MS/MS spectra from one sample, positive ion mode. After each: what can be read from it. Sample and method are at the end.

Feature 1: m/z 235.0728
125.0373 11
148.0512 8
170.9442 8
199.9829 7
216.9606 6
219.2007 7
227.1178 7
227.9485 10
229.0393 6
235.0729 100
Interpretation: Composition C14H12NaO2+; not identified further. Another ion of the same compound would help confirm this. RT 5.8 min.

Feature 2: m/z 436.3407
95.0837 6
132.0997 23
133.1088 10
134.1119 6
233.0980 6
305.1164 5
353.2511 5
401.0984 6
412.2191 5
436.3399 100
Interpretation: Ion formula probably C24H47NNaO4+. Another ion of the same compound would help confirm this. RT 6.4 min.

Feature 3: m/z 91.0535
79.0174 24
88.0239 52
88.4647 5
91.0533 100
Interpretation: Ion formula probably C7H7+. Possibly formed in the source. RT 5.9 min.

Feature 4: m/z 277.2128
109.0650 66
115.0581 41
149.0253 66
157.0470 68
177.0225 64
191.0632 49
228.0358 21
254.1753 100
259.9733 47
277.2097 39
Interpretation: Ion formula probably C16H30NaO2+. Another ion of the same compound would help confirm this. Some main peaks are unassigned, so the spectrum may be mixed. RT 6.4 min.

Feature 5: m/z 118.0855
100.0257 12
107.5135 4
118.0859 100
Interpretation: Ion formula probably C5H12NO2+. A better scan would help confirm this. RT 7.3 min.

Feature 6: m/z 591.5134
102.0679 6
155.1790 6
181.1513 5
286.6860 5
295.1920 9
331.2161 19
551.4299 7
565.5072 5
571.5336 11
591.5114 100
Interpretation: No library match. No formula scored well. Low-mass fragments fit 155.1790 C11H23+. RT 7.9 min.

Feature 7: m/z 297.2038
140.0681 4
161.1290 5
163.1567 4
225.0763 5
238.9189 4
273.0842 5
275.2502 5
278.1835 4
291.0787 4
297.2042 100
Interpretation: Composition C15H30NaO4+; not identified further. Another ion of the same compound would help confirm this. RT 6.0 min.

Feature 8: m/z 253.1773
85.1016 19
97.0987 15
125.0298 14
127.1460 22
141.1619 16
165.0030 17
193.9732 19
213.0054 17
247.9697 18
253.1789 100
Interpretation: Ion formula probably C13H26NaO3+. Another ion of the same compound would help confirm this. RT 6.1 min.

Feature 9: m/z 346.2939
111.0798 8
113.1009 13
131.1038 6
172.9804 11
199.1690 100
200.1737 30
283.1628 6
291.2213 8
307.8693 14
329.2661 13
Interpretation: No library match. Formula candidates: C19H40NO4+ 0.62. The first would be C19H36O4 as [M+NH4]+. Under C19H40NO4+: peaks explained: 329.2661 C19H37O4+, 199.1690 C12H23O2+, 111.0798 C7H11O+. Neutral losses: NH3 to 329.2661. RT 8.1 min.

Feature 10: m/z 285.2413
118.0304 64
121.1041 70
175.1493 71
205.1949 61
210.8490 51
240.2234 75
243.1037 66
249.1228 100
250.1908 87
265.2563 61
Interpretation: Ion formula probably C17H33O3+. Another ion of the same compound would help confirm this. Some main peaks are unassigned, so the spectrum may be mixed. RT 6.8 min.

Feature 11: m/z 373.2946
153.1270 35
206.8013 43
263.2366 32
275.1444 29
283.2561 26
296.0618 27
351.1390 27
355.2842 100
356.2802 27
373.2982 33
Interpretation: Ion formula probably C21H41O5+. Some main peaks are unassigned, so the spectrum may be mixed. RT 6.6 min.

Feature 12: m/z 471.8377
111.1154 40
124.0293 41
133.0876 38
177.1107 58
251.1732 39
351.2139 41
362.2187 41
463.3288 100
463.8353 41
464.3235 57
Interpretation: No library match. No formula scored well. Low-mass fragments fit 111.1154 C8H15+. RT 8.1 min.

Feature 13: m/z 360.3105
88.0761 3 C4H10NO+
114.0907 4 C6H12NO+
132.1024 36 C6H14NO2+
133.1018 5 C10H13+
150.1096 3
163.0762 2
255.2314 61 C16H31O2+ (C4H11NO2 lost)
256.2332 9
257.2361 2
360.3117 100 C20H42NO4+ precursor
Interpretation: [M+H]+ of C20H41NO4; a weak lead is 2-[bis(2-hydroxyethyl)amino]ethyl tetradecanoate, CCCCCCCCCCCCCC(=O)OCCN(CCO)CCO or something close to it. Confidence 0.70. RT 5.7 min.
Possible structures for C20H41NO4 [M+H]+ (probability): 2-[bis(2-hydroxyethyl)amino]ethyl tetradecanoate, CCCCCCCCCCCCCC(=O)OCCN(CCO)CCO: 70%; not listed: 30%

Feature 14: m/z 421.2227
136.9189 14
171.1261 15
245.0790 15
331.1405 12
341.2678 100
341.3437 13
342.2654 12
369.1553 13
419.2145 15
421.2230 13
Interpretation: Composition C18H38NaO7S+; not identified further. A better scan would help confirm this. Some main peaks are unassigned, so the spectrum may be mixed. RT 6.2 min.

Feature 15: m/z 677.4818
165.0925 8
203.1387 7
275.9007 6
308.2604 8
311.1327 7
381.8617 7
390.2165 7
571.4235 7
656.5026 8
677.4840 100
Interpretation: Ion formula probably C34H70NaO11+. Another ion of the same compound would help confirm this. RT 7.5 min.

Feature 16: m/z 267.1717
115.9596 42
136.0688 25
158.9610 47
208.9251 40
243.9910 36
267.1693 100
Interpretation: Composition C17H24NaO+; not identified further. Another ion of the same compound would help confirm this. Some main peaks are unassigned, so the spectrum may be mixed. RT 6.7 min.

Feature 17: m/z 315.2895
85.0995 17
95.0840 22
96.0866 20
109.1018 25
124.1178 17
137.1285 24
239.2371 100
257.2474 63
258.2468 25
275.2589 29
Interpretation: Composition C19H39O3+; not identified further. RT 8.2 min.

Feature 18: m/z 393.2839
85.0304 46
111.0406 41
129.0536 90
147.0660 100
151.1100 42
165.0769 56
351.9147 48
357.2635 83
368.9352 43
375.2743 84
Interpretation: Ion formula probably C20H41O7+. Some main peaks are unassigned, so the spectrum may be mixed. RT 6.0 min.

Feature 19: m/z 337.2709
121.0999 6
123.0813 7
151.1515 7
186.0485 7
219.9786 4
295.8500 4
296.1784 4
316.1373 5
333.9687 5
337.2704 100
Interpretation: Composition C19H38NaO3+; not identified further. Another ion of the same compound would help confirm this. RT 8.2 min.

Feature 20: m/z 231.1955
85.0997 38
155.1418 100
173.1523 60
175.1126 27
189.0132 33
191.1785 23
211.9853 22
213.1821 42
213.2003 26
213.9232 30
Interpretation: Ion formula probably C13H27O3+. RT 6.1 min.

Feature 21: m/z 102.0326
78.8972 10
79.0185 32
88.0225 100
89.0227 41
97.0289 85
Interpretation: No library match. No formula scored well. RT 6.6 min.

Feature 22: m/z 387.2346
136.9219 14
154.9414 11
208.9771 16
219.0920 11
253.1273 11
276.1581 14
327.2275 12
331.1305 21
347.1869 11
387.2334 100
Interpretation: Ion formula probably C18H36NaO7+. Another ion of the same compound would help confirm this. RT 5.3 min.

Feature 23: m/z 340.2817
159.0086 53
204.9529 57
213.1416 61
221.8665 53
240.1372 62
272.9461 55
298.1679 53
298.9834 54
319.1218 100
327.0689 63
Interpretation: Ion formula probably C20H38NO3+. Another ion of the same compound would help confirm this. Some main peaks are unassigned, so the spectrum may be mixed. RT 7.0 min.

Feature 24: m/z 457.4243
95.0844 10 C7H11+
103.0767 9 C5H11O2+
111.1133 8
137.1340 11
211.2059 100 C14H27O+
212.2108 23
229.2167 66 C14H29O2+
230.2194 21
247.2237 34
455.1547 8
Interpretation: Ion formula probably C28H57O4+. Confidence 0.68. RT 7.3 min.

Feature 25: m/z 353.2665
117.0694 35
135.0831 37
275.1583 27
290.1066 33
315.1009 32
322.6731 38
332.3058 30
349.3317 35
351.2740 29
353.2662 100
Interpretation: Composition C19H38NaO4+; not identified further. Another ion of the same compound would help confirm this. Some main peaks are unassigned, so the spectrum may be mixed. RT 7.5 min.

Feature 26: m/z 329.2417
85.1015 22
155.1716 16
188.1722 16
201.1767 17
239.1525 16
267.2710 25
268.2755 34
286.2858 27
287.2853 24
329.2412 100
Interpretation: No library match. No formula scored well. Low-mass fragments fit 85.1015 C6H13+. RT 8.5 min.

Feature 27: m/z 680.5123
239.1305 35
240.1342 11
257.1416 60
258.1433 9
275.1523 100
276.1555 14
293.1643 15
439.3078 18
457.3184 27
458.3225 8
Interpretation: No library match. Formula candidates: C39H70NO8+ 0.39. RT 6.5 min.

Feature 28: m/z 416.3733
88.0762 6 C4H10NO+
110.9773 6
132.1018 56 C6H14NO2+
150.1073 9
186.0705 6
275.1683 6
311.2929 62 C20H39O2+ (C4H11NO2 lost)
312.2961 9
337.2020 6
416.3746 100 C24H50NO4+ precursor
Interpretation: Ion formula probably C24H50NO4+. Class: Fatty Acyls. Confidence 0.66. RT 6.9 min.
Possible structures for C24H49NO4 [M+H]+ (probability): CCCCCCCCCCCCCCCCCC(=O)OCCN(CCO)CCO: 20%; not listed: 80%

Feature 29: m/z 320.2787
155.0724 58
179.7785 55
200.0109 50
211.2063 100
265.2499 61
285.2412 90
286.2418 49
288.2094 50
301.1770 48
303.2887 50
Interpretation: Ion formula probably C17H38NO4+. Another ion of the same compound would help confirm this. Some main peaks are unassigned, so the spectrum may be mixed. RT 6.8 min.

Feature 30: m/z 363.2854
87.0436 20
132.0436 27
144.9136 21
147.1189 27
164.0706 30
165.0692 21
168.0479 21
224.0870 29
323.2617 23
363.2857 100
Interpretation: Ion formula probably C21H40NaO3+. Another ion of the same compound would help confirm this. Some main peaks are unassigned, so the spectrum may be mixed. RT 8.3 min.

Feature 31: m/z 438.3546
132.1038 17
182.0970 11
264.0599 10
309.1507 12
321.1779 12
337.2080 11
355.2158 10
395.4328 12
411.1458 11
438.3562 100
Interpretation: Ion formula probably C24H49NNaO4+. Another ion of the same compound would help confirm this. RT 7.0 min.

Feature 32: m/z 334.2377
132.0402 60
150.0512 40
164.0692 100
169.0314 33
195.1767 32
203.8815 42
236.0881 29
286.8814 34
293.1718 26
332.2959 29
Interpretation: Ion formula probably C20H32NO3+. Some main peaks are unassigned, so the spectrum may be mixed. RT 7.8 min.

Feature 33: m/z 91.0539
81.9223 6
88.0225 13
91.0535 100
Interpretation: Ion formula probably C7H7+. Possibly formed in the source. RT 5.8 min.

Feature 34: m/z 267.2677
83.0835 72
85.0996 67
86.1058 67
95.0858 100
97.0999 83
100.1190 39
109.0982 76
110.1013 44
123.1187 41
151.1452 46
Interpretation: Composition C18H35O+; not identified further. Some main peaks are unassigned, so the spectrum may be mixed. RT 8.5 min.

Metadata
Organism listed for the study: Homo sapiens
Instrument: maXis
Preparation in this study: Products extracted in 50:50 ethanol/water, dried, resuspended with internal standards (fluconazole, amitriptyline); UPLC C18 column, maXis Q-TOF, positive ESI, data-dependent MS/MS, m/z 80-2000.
Method: UPLC-Q-TOF maXis positive mode
Material: personal beauty product
Title: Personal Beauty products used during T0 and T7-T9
